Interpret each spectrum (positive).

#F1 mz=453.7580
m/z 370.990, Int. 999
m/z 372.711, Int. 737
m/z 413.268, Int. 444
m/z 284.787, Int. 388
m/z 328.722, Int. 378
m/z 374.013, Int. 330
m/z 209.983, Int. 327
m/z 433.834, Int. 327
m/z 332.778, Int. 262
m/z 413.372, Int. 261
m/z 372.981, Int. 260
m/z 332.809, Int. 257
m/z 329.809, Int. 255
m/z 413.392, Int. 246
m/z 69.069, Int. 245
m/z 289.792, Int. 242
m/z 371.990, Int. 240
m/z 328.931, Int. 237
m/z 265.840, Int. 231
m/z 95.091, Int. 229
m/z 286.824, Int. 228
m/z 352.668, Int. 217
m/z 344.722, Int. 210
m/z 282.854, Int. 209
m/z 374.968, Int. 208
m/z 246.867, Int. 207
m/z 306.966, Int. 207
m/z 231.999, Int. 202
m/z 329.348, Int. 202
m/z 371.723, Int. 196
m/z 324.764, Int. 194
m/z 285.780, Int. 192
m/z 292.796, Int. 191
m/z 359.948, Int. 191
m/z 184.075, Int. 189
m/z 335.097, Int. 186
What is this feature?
Likely inorganic or metal-containing ion. (p = 0.65). Eluted at 8.5 min.

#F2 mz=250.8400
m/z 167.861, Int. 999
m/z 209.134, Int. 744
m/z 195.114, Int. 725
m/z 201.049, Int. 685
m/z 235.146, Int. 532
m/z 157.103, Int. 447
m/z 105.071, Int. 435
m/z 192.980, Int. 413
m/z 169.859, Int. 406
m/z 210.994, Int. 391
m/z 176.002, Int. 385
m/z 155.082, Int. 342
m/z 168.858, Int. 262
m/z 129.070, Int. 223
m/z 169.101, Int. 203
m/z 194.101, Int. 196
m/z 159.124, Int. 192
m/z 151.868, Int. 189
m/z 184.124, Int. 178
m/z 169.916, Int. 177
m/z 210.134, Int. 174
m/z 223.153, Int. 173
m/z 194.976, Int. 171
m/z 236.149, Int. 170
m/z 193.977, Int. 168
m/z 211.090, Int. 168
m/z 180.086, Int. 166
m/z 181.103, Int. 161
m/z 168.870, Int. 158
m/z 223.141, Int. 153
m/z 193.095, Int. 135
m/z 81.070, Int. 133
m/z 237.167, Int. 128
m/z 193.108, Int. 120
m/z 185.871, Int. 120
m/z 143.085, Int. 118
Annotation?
Unassigned. Eluted at 8.5 min.

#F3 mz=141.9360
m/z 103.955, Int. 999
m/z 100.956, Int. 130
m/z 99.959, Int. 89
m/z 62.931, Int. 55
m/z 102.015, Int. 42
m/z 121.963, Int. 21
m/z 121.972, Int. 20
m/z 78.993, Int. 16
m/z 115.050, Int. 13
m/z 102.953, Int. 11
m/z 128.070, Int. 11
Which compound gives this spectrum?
Likely inorganic or metal-containing ion. (p = 0.80). Eluted at 8.5 min.

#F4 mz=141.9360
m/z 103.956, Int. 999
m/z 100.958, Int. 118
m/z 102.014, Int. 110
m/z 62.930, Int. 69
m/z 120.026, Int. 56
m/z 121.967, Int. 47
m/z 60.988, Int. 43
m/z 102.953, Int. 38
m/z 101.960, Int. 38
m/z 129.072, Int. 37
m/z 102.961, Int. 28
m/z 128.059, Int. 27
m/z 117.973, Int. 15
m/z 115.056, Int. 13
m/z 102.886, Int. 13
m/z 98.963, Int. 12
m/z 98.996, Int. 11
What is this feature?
Likely inorganic or metal-containing ion. (p = 0.80). Eluted at 8.5 min.

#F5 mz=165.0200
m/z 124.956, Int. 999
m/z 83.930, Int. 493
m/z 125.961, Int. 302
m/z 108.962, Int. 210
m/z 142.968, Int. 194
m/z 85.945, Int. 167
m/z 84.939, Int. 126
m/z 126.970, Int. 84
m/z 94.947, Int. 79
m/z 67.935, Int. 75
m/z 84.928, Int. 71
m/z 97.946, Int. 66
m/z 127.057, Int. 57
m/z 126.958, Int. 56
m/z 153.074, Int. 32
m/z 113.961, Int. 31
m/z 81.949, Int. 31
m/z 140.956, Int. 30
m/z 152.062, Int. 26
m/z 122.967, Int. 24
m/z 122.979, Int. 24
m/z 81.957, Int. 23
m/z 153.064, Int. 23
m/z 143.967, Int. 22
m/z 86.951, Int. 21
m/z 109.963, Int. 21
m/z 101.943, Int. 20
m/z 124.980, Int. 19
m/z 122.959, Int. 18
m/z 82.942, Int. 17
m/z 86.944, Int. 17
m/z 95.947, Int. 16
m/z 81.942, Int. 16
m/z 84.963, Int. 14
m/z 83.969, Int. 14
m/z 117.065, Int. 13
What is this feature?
Likely inorganic or metal-containing ion. (p = 0.80). Eluted at 8.5 min.

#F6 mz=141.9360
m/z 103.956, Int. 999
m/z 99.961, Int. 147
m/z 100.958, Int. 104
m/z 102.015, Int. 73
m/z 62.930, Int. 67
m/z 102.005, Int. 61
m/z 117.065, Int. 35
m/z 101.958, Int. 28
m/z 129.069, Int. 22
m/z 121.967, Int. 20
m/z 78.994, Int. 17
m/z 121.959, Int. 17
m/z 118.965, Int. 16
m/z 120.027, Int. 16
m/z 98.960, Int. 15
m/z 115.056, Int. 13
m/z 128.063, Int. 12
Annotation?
Likely inorganic or metal-containing ion. (p = 0.80). Eluted at 8.5 min.

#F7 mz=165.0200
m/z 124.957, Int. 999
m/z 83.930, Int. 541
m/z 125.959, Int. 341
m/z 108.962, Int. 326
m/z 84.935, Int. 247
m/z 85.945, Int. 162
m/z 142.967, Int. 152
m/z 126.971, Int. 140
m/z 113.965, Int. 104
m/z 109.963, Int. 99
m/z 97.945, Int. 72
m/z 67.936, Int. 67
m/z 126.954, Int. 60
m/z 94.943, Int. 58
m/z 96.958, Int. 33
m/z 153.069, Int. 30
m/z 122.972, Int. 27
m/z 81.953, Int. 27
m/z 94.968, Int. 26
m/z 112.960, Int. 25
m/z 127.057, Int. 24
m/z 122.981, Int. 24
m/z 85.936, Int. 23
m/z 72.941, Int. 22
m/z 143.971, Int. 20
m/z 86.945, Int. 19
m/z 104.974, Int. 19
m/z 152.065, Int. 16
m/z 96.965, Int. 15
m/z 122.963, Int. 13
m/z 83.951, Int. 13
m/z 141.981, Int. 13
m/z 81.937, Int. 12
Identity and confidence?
Likely inorganic or metal-containing ion. (p = 0.80). Eluted at 8.5 min.

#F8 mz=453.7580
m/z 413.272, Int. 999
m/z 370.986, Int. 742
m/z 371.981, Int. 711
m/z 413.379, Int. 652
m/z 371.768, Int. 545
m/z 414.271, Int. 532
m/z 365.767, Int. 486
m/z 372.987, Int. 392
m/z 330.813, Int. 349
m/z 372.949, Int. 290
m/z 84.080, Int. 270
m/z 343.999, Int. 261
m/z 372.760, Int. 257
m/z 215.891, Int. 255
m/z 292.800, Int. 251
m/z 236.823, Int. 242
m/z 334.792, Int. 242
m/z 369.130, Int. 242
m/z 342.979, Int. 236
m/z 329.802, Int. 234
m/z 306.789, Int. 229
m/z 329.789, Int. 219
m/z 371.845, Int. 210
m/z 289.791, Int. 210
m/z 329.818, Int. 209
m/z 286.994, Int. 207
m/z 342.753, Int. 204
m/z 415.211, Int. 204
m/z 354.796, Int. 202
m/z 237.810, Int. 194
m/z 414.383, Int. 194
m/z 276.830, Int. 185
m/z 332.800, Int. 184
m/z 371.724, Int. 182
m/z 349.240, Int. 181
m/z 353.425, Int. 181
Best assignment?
Likely inorganic or metal-containing ion. (p = 0.65). Eluted at 8.5 min.

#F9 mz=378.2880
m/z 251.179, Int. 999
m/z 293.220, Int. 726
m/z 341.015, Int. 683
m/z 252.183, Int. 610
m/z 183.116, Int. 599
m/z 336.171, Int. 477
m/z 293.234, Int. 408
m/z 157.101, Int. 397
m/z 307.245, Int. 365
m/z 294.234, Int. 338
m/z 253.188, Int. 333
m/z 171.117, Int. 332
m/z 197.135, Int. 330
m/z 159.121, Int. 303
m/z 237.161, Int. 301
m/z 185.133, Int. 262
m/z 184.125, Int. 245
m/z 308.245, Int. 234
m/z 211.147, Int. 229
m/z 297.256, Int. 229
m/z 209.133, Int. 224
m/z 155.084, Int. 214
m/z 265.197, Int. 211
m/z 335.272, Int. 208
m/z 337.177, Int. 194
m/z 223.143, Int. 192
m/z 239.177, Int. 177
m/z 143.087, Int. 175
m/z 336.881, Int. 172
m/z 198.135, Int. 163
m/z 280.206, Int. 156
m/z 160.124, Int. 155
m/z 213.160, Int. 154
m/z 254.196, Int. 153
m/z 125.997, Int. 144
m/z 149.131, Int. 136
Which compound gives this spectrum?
Small ions: 171.117 C13H15+, 157.101 C12H13+. Eluted at 8.5 min.

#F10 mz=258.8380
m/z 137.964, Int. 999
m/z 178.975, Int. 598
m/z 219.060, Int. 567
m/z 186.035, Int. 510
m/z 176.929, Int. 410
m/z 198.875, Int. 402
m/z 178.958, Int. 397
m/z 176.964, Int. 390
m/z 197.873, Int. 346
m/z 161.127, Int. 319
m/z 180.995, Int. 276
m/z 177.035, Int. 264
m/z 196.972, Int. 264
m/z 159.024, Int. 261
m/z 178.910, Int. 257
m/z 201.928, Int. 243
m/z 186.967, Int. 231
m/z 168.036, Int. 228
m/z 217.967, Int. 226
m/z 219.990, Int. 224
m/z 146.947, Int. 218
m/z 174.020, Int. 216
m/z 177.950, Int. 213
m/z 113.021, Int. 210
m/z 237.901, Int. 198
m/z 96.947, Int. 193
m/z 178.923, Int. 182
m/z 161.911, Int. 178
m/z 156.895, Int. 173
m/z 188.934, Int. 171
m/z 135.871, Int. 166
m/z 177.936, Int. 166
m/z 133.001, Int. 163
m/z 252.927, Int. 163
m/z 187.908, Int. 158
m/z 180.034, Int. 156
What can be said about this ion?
Likely inorganic or metal-containing ion. (p = 0.65). Eluted at 8.5 min.

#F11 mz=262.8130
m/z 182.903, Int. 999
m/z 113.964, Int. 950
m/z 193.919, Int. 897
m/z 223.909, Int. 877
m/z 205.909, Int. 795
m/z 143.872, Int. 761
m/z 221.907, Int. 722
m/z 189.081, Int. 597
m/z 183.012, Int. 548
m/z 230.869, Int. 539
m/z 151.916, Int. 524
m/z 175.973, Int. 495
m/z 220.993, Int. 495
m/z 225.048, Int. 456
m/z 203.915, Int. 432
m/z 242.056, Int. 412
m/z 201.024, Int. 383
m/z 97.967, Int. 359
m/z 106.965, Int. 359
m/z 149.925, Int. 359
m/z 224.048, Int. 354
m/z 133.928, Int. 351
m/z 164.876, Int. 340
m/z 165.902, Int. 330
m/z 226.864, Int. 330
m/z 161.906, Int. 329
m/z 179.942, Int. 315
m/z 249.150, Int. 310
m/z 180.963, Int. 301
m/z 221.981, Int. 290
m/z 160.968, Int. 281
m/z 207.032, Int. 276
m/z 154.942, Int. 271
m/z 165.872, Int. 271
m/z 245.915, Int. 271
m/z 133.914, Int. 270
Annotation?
Likely inorganic or metal-containing ion. (p = 0.65). Eluted at 8.5 min.

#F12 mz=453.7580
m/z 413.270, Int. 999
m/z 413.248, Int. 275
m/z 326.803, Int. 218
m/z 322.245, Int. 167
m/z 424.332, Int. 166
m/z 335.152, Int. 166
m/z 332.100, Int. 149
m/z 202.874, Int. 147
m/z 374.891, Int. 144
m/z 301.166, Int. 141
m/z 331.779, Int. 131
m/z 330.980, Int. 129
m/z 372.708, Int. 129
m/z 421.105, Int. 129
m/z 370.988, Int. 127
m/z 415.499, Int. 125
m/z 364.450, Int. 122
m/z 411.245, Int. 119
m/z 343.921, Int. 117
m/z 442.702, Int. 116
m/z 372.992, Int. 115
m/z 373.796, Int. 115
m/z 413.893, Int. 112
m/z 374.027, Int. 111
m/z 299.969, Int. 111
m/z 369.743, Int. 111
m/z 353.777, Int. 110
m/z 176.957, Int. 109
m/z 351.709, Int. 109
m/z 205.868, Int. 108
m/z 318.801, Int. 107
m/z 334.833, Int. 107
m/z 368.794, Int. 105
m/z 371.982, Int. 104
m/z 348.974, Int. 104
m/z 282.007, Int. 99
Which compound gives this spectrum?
Likely inorganic or metal-containing ion. (p = 0.65). Eluted at 8.5 min.

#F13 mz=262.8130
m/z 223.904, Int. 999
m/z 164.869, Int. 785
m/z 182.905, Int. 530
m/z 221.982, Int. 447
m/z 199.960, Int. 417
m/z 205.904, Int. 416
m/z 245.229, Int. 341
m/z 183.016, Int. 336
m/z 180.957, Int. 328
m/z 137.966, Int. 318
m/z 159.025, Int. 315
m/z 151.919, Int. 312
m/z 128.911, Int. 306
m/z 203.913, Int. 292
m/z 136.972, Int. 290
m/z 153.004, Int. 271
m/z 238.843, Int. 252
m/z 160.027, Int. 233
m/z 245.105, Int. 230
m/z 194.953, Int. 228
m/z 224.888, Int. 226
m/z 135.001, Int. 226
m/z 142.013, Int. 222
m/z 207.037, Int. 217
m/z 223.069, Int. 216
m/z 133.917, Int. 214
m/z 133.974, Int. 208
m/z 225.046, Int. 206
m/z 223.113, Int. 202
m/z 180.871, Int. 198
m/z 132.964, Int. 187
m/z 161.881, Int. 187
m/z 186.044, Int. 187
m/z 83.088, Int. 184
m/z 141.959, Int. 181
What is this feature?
Likely inorganic or metal-containing ion. (p = 0.65). Eluted at 8.5 min.

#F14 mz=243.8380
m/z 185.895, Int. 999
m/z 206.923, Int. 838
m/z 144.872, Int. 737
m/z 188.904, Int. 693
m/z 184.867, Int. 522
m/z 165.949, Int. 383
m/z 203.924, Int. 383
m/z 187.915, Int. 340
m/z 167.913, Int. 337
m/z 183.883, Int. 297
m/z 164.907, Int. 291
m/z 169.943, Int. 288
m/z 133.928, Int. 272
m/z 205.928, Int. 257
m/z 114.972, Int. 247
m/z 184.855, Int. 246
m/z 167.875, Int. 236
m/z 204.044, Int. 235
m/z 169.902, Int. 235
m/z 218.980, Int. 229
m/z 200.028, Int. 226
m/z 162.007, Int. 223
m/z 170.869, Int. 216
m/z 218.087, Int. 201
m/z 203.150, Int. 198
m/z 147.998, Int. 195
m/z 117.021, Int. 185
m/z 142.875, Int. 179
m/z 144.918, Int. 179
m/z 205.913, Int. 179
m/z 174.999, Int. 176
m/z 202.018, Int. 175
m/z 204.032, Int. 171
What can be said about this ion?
Likely inorganic or metal-containing ion. (p = 0.65). Eluted at 8.5 min.

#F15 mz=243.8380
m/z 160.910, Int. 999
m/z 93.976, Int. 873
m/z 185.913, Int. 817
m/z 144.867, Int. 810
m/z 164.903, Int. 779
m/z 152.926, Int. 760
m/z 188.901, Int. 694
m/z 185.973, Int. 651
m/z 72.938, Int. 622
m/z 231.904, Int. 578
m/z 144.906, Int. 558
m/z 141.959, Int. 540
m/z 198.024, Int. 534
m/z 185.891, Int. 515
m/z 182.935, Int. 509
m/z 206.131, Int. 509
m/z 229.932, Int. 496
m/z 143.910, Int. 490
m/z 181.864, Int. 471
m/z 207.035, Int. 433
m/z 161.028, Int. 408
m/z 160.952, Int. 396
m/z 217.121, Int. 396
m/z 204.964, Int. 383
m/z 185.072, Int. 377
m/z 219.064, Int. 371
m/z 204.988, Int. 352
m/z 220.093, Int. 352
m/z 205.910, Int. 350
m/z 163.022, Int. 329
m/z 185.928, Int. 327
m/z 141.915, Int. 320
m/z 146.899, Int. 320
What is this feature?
Likely inorganic or metal-containing ion. (p = 0.65). Eluted at 8.5 min.

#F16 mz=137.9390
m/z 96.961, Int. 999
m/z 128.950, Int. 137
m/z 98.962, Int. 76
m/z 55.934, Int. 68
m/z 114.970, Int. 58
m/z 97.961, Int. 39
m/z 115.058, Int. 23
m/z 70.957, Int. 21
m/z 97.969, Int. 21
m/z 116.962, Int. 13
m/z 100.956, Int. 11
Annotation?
Likely inorganic or metal-containing ion. (p = 0.80). Eluted at 8.5 min.

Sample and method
Sample origin: Lecanicillium psalliotae
Instrument: Xevo TQ MS
Study design: Pure cultures of the hyperparasitic fungus Lecanicillium psalliotae were grown on different solid substrates (oats, brown rice, white rice, coffee) to compare their metabolite profiles. Runs include blanks and a pooled QC.
Sample: medium: brown rice; strain: H35
Study: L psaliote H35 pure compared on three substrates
Tags: Hyperparasite fungi
Accession: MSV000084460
